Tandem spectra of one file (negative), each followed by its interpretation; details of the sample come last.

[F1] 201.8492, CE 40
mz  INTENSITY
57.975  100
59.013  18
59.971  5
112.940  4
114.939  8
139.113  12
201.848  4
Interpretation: Likely inorganic or metal-containing ion. Estimated probability 0.80. The spectrum may be mixed. tR 8.6 min.

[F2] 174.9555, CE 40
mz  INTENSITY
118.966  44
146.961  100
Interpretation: Reads as calcium adduct ion (CaC3H3O6-). Estimated probability 0.89. tR 8.6 min.

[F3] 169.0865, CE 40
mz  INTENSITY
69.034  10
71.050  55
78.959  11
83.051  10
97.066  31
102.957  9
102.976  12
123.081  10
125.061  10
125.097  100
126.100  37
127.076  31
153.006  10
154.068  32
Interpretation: Tentative composition C9H13O3-. The call may need more than this one scan. Estimated probability 0.63. The spectrum may be mixed. tR 8.6 min.

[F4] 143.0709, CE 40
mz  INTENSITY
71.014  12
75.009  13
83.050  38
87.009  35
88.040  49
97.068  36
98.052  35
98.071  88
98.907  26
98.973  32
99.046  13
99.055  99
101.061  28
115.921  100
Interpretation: Fragments: 99.046 C5H7O2-, 87.009 C3H3O3-, 83.050 C5H7O-, 75.009 C2H3O3-. The ion is C7H11O3-. Some main peaks are unassigned, so the spectrum may be mixed. The spectrum may be mixed. tR 8.6 min.

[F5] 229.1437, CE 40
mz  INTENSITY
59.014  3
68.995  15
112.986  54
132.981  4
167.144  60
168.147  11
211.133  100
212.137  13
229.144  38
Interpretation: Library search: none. No formula scored well. Neutral losses: H2O to 211.133. tR 8.6 min.

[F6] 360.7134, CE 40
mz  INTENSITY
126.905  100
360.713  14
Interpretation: Likely inorganic or metal-containing ion. Estimated probability 0.65. tR 8.6 min.

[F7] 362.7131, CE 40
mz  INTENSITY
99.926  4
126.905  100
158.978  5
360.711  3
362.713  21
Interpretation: Likely inorganic or metal-containing ion. Estimated probability 0.80. tR 8.6 min.

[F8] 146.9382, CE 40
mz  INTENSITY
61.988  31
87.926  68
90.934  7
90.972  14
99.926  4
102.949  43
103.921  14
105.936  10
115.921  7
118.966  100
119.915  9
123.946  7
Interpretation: Likely inorganic or metal-containing ion. Estimated probability 0.80. The spectrum may be mixed. tR 8.7 min.

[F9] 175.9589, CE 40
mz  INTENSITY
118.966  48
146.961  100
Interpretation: Likely inorganic or metal-containing ion. Estimated probability 0.80. tR 8.7 min.

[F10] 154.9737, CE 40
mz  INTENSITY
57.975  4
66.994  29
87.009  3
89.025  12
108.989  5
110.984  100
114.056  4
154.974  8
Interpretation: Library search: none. No formula scored well. Neutral losses: CO2 to 110.984. tR 8.7 min.

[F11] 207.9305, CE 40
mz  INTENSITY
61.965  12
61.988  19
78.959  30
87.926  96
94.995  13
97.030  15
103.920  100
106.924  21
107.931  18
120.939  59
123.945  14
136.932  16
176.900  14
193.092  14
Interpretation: Likely inorganic or metal-containing ion. Estimated probability 0.80. tR 8.7 min.

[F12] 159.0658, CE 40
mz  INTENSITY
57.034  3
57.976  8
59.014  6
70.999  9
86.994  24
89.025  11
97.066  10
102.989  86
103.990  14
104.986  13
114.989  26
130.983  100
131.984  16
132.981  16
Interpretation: Tentative composition C7H11O4-. The call may need more than this one scan. Some main peaks are unassigned, so the spectrum may be mixed. The spectrum may be mixed. tR 8.7 min.

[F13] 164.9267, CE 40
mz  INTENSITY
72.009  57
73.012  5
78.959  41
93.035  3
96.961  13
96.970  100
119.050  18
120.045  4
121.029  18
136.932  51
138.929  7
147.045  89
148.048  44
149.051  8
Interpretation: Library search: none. No formula scored well. Neutral losses: CO to 136.932. The spectrum may be mixed. tR 8.8 min.

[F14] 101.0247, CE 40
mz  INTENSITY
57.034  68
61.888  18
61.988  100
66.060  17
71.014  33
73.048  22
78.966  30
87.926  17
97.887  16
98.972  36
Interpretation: Main product ions: 71.014 C3H3O2-, 57.034 C3H5O-. Tentative composition C4H5O3-. The spectrum may be mixed. tR 8.8 min.

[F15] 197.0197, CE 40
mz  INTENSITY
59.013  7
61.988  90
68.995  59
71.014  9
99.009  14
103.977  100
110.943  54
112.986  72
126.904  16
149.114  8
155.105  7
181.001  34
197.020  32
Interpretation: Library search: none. No formula scored well. tR 8.8 min.

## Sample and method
Organism or sample type: Caenorhabditis elegans
Method: negative mode
Treatment: heat shock
Fraction: 4-4.5 min
Run details: fractionation: fraction 4-4.5 min
Study: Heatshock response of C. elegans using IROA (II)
